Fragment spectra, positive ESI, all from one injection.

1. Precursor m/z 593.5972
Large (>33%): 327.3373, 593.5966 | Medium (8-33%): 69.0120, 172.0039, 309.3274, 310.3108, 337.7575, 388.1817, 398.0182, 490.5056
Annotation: Best ion formula, uncertain: C38H77N2O2+. A better scan would help confirm this. RT = 1044 s Collision energy 21.

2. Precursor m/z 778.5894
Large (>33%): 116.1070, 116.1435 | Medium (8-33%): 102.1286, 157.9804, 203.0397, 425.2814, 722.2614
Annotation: No annotation. The spectrum may be mixed. RT = 1063 s Collision energy 21.

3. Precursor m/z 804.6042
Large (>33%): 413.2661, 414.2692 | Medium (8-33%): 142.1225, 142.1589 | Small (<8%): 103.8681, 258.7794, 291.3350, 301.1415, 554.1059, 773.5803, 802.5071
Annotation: No annotation. RT = 1073 s Collision energy 21.

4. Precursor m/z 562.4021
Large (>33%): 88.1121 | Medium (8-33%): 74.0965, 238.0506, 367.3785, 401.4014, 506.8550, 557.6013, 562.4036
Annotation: No confident match or formula. The spectrum may be mixed. RT = 1081 s Collision energy 21.

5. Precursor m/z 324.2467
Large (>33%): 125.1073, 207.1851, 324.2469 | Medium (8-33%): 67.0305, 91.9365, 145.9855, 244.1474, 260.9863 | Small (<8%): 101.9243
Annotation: Candidate ion formulas, none certain: C18H34N3S+, score 0.41. RT = 1090 s Collision energy 21.

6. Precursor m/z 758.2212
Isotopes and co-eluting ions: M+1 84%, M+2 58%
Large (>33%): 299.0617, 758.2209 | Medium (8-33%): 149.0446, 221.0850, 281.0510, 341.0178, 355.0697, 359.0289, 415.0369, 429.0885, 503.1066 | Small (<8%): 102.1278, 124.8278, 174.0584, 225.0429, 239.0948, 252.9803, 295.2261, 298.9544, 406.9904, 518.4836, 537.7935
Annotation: Unknown. RT = 1132 s Collision energy 21.

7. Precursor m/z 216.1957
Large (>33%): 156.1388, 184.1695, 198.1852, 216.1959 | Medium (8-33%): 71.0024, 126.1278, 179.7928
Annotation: Precursor loses H2O to 198.1852, CH4O to 184.1695. C12H26NO2+; most likely C12H25NO2 as [M+H]+. No structure assigned. RT = 1162 s Collision energy 21.

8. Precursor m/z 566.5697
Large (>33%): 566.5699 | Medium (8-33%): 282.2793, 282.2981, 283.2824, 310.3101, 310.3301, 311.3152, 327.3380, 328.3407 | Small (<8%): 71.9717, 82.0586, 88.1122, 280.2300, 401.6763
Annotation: The ion is C36H73N2O2+. The selected precursor is its M+1 isotope peak. RT = 1167 s Collision energy 21.

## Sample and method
Source: Homo sapiens; human cytomegalovirus
Mass spectrometer: Thermo Orbitrap Exploris 240
Time: 72 hours post infection
Strain: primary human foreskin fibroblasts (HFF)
Method: positive mode, reversed phase C18
Treatment: HCMV infection with vehicle (water)
Material: cultured primary fibroblast cells
This injection: dna synthesis inhibtor: H20 Time
Data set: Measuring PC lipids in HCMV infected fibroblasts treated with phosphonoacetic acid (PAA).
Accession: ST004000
